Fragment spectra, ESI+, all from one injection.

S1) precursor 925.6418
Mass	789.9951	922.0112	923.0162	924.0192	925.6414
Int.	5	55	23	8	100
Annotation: Ion formula C46H94NaO16+; adduct and structure open. Another ion of the same compound would help confirm this. Elutes at 10.5 min.

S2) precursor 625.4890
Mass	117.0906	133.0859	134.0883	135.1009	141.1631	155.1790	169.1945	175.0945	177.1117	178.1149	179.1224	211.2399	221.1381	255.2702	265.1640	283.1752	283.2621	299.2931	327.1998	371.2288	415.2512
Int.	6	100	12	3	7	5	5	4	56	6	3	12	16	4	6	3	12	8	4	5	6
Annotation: C33H69O10+; most likely C33H68O10 as [M+H]+. No structure assigned. Class: Organooxygen compounds. Elutes at 10.3 min.
Structure candidates for C33H68O10 [M+H]+, most likely first: CCCCCCCCCCCCCCCOCCOCCOCCOCCOCCOCCOCCOCCOCCO (53%); something else (47%)
Peaks: m/z 117.0906 C6H13O2+; m/z 133.0859 C6H13O3+; m/z 141.1631 C10H21+; m/z 155.1790 C11H23+; m/z 169.1945 C12H25+; m/z 175.0945 C8H15O4+; m/z 177.1117 C8H17O4+; m/z 211.2399 C15H31+; m/z 221.1381 C10H21O5+; m/z 255.2702 C17H35O+; m/z 265.1640 C12H25O6+; m/z 283.2621 C18H35O2+; m/z 299.2931 C19H39O2+; m/z 327.1998 C14H31O8+; m/z 371.2288 C16H35O9+; m/z 415.2512 C18H39O10+

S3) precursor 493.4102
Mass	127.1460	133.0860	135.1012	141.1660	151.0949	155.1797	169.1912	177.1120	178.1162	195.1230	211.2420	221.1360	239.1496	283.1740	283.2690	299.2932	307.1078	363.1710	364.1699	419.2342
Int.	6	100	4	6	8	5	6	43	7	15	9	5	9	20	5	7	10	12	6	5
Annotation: C27H57O7+; most likely C27H56O7 as [M+H]+. No structure assigned. Elutes at 10.4 min.
Structure candidates for C27H56O7 [M+H]+, most likely first: CCCCCCCCCCCCCCCOCCOCCOCCOCCOCCOCCO (46%); something else (54%)
Peaks: m/z 135.1012 C6H15O3+; m/z 151.0949 C6H15O4+; m/z 155.1797 C11H23+; m/z 195.1230 C8H19O5+; m/z 211.2420 C15H31+; m/z 239.1496 C10H23O6+; m/z 283.1740 C12H27O7+; m/z 299.2932 C19H39O2+

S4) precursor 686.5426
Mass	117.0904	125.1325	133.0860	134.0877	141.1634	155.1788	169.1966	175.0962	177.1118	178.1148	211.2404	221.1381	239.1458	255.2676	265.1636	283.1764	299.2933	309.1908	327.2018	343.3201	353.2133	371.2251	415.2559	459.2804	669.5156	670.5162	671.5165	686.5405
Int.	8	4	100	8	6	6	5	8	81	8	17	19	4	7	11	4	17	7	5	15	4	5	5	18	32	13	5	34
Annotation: C35H76NO11+; most likely C35H72O11 as [M+NH4]+. No structure assigned. Elutes at 10.2 min.
Structure candidates for C35H72O11 [M+NH4]+, most likely first: CCCCCCCCCCCCCCCOCCOCCOCCOCCOCCOCCOCCOCCOCCOCCO (45%); something else (55%)
Peaks: m/z 117.0904 C6H13O2+; m/z 133.0860 C6H13O3+; m/z 141.1634 C10H21+; m/z 155.1788 C11H23+; m/z 169.1966 C12H25+; m/z 175.0962 C8H15O4+; m/z 177.1118 C8H17O4+; m/z 211.2404 C15H31+; m/z 221.1381 C10H21O5+; m/z 255.2676 C17H35O+; m/z 265.1636 C12H25O6+; m/z 299.2933 C19H39O2+; m/z 309.1908 C14H29O7+; m/z 327.2018 C14H31O8+; m/z 343.3201 C21H43O3+; m/z 415.2559 C18H39O10+; m/z 459.2804 C20H43O11+; m/z 669.5156 C35H73O11+ (NH3 lost); m/z 686.5405 C35H76NO11+ (precursor)

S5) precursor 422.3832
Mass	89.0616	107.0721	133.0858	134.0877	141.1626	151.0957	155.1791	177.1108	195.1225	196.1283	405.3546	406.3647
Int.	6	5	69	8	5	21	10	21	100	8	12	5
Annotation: [M+NH4]+ of C23H48O5; a weak lead is 2-[2-[2-(2-pentadecoxyethoxy)ethoxy]ethoxy]ethanol, CCCCCCCCCCCCCCCOCCOCCOCCOCCO or something close to it. Class: Organooxygen compounds. Elutes at 10.4 min.
Structure candidates for C23H48O5 [M+NH4]+, most likely first: 2-[2-[2-(2-pentadecoxyethoxy)ethoxy]ethoxy]ethanol, CCCCCCCCCCCCCCCOCCOCCOCCOCCO (69%); something else (31%)
Peaks: m/z 141.1626 C10H21+; m/z 151.0957 C6H15O4+; m/z 155.1791 C11H23+; m/z 195.1225 C8H19O5+; m/z 405.3546 C23H49O5+ (NH3 lost)

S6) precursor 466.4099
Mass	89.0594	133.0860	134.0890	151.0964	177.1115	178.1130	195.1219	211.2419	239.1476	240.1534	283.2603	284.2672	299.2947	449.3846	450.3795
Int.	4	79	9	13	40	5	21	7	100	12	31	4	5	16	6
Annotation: [M+NH4]+ of C25H52O6; a weak lead is CCCCCCCCCCCCCCCOCCOCCOCCOCCOCCO or something close to it. Class: Organooxygen compounds. Elutes at 10.4 min.
Structure candidates for C25H52O6 [M+NH4]+, most likely first: CCCCCCCCCCCCCCCOCCOCCOCCOCCOCCO (53%); something else (47%)
Peaks: m/z 151.0964 C6H15O4+; m/z 195.1219 C8H19O5+; m/z 211.2419 C15H31+; m/z 239.1476 C10H23O6+; m/z 449.3846 C25H53O6+ (NH3 lost); m/z 450.3795 C24H52NO6+ (CH4 lost)

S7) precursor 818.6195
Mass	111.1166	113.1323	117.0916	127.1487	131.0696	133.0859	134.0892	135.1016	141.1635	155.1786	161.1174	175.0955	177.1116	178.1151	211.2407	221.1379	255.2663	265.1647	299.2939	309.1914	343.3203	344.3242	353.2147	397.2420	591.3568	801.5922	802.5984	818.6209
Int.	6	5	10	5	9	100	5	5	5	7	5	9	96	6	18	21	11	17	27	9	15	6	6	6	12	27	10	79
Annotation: [M+NH4]+ of C41H84O14; a weak lead is CCCCCCCCCCCCCCCOCCOCCOCCOCCOCCOCCOCCOCCOCCOCCOCCOCCOCCO or something close to it. Class: Organooxygen compounds. Elutes at 10.1 min.
Structure candidates for C41H84O14 [M+NH4]+, most likely first: CCCCCCCCCCCCCCCOCCOCCOCCOCCOCCOCCOCCOCCOCCOCCOCCOCCOCCO (38%); something else (62%)
Peaks: m/z 111.1166 C8H15+; m/z 113.1323 C8H17+; m/z 117.0916 C6H13O2+; m/z 127.1487 C9H19+; m/z 131.0696 C6H11O3+; m/z 133.0859 C6H13O3+; m/z 135.1016 C6H15O3+; m/z 141.1635 C10H21+; m/z 155.1786 C11H23+; m/z 161.1174 C8H17O3+; m/z 175.0955 C8H15O4+; m/z 177.1116 C8H17O4+; m/z 211.2407 C15H31+; m/z 221.1379 C10H21O5+; m/z 255.2663 C17H35O+; m/z 265.1647 C12H25O6+; m/z 299.2939 C19H39O2+; m/z 309.1914 C14H29O7+; m/z 343.3203 C21H43O3+; m/z 397.2420 C18H37O9+; m/z 591.3568 C26H55O14+; m/z 801.5922 C41H85O14+ (NH3 lost); m/z 818.6209 C41H88NO14+ (precursor)

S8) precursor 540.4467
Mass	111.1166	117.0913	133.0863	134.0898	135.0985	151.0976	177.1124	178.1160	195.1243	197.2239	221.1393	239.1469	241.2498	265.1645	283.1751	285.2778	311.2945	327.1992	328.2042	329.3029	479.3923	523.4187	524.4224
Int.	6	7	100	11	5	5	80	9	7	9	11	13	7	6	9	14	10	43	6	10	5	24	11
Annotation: C28H62NO8+; most likely C28H58O8 as [M+NH4]+. No structure assigned. Class: Organooxygen compounds. A better scan would help confirm this. Elutes at 9.9 min.
Structure candidates for C28H58O8 [M+NH4]+, most likely first: CCCCCCCCCCCCCCOCCOCCOCCOCCOCCOCCOCCO (44%); something else (56%)
Peaks: m/z 111.1166 C8H15+; m/z 117.0913 C6H13O2+; m/z 151.0976 C6H15O4+; m/z 195.1243 C8H19O5+; m/z 197.2239 C14H29+; m/z 239.1469 C10H23O6+; m/z 241.2498 C16H33O+; m/z 265.1645 C12H25O6+; m/z 283.1751 C12H27O7+; m/z 285.2778 C18H37O2+; m/z 327.1992 C14H31O8+; m/z 479.3923 C26H55O7+ (C2H7NO lost); m/z 523.4187 C28H59O8+ (NH3 lost)

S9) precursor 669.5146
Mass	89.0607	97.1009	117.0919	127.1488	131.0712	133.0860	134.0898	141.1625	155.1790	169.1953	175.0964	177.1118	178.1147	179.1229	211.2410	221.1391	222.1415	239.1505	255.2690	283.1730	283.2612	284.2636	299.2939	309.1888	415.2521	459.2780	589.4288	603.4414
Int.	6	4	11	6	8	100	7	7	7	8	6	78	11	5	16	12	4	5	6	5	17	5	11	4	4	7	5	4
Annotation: C35H73O11+; most likely C35H72O11 as [M+H]+. No structure assigned. Class: Organooxygen compounds. Elutes at 10.2 min.
Structure candidates for C35H72O11 [M+H]+, most likely first: CCCCCCCCCCCCCCCOCCOCCOCCOCCOCCOCCOCCOCCOCCOCCO (37%); something else (63%)
Peaks: m/z 89.0607 C4H9O2+; m/z 117.0919 C6H13O2+; m/z 127.1488 C9H19+; m/z 131.0712 C6H11O3+; m/z 133.0860 C6H13O3+; m/z 141.1625 C10H21+; m/z 155.1790 C11H23+; m/z 169.1953 C12H25+; m/z 175.0964 C8H15O4+; m/z 177.1118 C8H17O4+; m/z 211.2410 C15H31+; m/z 221.1391 C10H21O5+; m/z 239.1505 C10H23O6+; m/z 255.2690 C17H35O+; m/z 283.1730 C12H27O7+; m/z 283.2612 C18H35O2+; m/z 299.2939 C19H39O2+; m/z 459.2780 C20H43O11+; m/z 589.4288 C32H61O9+ (C3H12O2 lost); m/z 603.4414 C33H63O9+ (C2H10O2 lost)

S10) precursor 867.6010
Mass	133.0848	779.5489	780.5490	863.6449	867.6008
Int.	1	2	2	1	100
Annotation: [M+Na]+ of C43H88O15; a weak lead is CCCCCCCCCCCCCCCOCCOCCOCCOCCOCCOCCOCCOCCOCCOCCOCCOCCOCCOCCO or something close to it. A better scan would help confirm this. Elutes at 10.1 min.
Structure candidates for C43H88O15 [M+Na]+, most likely first: CCCCCCCCCCCCCCCOCCOCCOCCOCCOCCOCCOCCOCCOCCOCCOCCOCCOCCOCCO (52%); something else (48%)
Peaks: m/z 133.0848 C6H13O3+; m/z 867.6008 C43H88NaO15+ (precursor)

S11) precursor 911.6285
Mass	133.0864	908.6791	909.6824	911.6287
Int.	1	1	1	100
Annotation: Ion formula C45H92NaO16+; adduct and structure open. Another ion of the same compound would help confirm this. Elutes at 10.0 min.

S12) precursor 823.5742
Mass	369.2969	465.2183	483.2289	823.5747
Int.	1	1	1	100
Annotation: C41H84NaO14+; most likely C41H84O14 as [M+Na]+. No structure assigned. Class: Organooxygen compounds. Another ion of the same compound would help confirm this. Elutes at 9.9 min.
Peaks: m/z 465.2183 C17H37O14+; m/z 823.5747 C41H84NaO14+ (precursor)

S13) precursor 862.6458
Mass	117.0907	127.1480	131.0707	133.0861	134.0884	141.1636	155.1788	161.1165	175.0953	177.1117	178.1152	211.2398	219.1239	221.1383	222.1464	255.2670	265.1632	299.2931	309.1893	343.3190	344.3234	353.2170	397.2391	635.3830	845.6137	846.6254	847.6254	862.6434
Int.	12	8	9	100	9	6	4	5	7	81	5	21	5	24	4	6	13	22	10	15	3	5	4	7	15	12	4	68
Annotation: [M+NH4]+ of C43H88O15; a weak lead is CCCCCCCCCCCCCCCOCCOCCOCCOCCOCCOCCOCCOCCOCCOCCOCCOCCOCCOCCO or something close to it. Class: Organooxygen compounds. Elutes at 10.1 min.
Structure candidates for C43H88O15 [M+NH4]+, most likely first: CCCCCCCCCCCCCCCOCCOCCOCCOCCOCCOCCOCCOCCOCCOCCOCCOCCOCCOCCO (29%); something else (71%)
Peaks: m/z 117.0907 C6H13O2+; m/z 127.1480 C9H19+; m/z 131.0707 C6H11O3+; m/z 133.0861 C6H13O3+; m/z 141.1636 C10H21+; m/z 155.1788 C11H23+; m/z 161.1165 C8H17O3+; m/z 175.0953 C8H15O4+; m/z 177.1117 C8H17O4+; m/z 211.2398 C15H31+; m/z 219.1239 C10H19O5+; m/z 221.1383 C10H21O5+; m/z 255.2670 C17H35O+; m/z 265.1632 C12H25O6+; m/z 299.2931 C19H39O2+; m/z 309.1893 C14H29O7+; m/z 343.3190 C21H43O3+; m/z 353.2170 C16H33O8+; m/z 635.3830 C28H59O15+; m/z 845.6137 C43H89O15+ (NH3 lost); m/z 862.6434 C43H92NO15+ (precursor)

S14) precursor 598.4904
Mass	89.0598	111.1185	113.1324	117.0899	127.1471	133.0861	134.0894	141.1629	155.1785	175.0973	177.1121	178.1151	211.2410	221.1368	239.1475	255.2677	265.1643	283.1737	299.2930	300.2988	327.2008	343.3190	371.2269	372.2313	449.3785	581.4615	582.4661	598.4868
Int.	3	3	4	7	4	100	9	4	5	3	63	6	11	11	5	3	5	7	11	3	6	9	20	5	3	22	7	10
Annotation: [M+NH4]+ of C31H64O9; a weak lead is CCCCCCCCCCCCCCCOCCOCCOCCOCCOCCOCCOCCOCCO or something close to it. Class: Organooxygen compounds. Elutes at 10.3 min.
Structure candidates for C31H64O9 [M+NH4]+, most likely first: CCCCCCCCCCCCCCCOCCOCCOCCOCCOCCOCCOCCOCCO (41%); something else (59%)
Peaks: m/z 117.0899 C6H13O2+; m/z 141.1629 C10H21+; m/z 155.1785 C11H23+; m/z 211.2410 C15H31+; m/z 239.1475 C10H23O6+; m/z 265.1643 C12H25O6+; m/z 283.1737 C12H27O7+; m/z 299.2930 C19H39O2+; m/z 327.2008 C14H31O8+; m/z 371.2269 C16H35O9+; m/z 581.4615 C31H65O9+ (NH3 lost); m/z 598.4868 C31H68NO9+ (precursor)

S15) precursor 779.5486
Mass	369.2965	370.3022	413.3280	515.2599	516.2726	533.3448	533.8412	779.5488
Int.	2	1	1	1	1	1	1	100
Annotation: Ion formula probably C39H80NaO13+. Another ion of the same compound would help confirm this. Elutes at 9.9 min.

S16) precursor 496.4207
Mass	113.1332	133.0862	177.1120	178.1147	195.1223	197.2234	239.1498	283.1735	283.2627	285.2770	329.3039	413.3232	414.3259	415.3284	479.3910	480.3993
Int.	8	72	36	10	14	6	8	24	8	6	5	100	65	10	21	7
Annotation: Ion formula C26H58NO7+; adduct and structure open. Elutes at 9.9 min.

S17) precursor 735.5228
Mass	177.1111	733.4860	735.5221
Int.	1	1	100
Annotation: Ion formula C37H76NaO12+; adduct and structure open. Another ion of the same compound would help confirm this. Elutes at 10.0 min.

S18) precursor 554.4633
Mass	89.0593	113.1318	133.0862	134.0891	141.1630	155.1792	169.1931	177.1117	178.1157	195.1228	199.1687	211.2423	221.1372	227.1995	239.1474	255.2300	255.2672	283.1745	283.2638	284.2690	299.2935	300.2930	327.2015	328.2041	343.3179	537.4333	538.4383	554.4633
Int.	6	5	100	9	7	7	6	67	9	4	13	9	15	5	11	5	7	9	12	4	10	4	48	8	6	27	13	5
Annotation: [M+NH4]+ of C29H60O8; a weak lead is CCCCCCCCCCCCCCCOCCOCCOCCOCCOCCOCCOCCO or something close to it. Class: Organooxygen compounds. Elutes at 10.3 min.
Structure candidates for C29H60O8 [M+NH4]+, most likely first: CCCCCCCCCCCCCCCOCCOCCOCCOCCOCCOCCOCCO (54%); something else (46%)
Peaks: m/z 113.1318 C8H17+; m/z 141.1630 C10H21+; m/z 155.1792 C11H23+; m/z 169.1931 C12H25+; m/z 195.1228 C8H19O5+; m/z 199.1687 C12H23O2+; m/z 211.2423 C15H31+; m/z 227.1995 C14H27O2+; m/z 239.1474 C10H23O6+; m/z 255.2300 C16H31O2+; m/z 255.2672 C17H35O+; m/z 283.1745 C12H27O7+; m/z 283.2638 C18H35O2+; m/z 299.2935 C19H39O2+; m/z 300.2930 C18H38NO2+; m/z 327.2015 C14H31O8+; m/z 537.4333 C29H61O8+ (NH3 lost); m/z 554.4633 C29H64NO8+ (precursor)

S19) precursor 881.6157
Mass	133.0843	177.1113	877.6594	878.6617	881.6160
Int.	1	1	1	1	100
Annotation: Ion formula C44H90NaO15+; adduct and structure open. Another ion of the same compound would help confirm this. Elutes at 10.5 min.

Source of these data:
Source given for the study: Homo sapiens
Mass spectrometer: maXis
Material: child mattress dust
Health: no asthma
Data set: Mattress Dust
Accession: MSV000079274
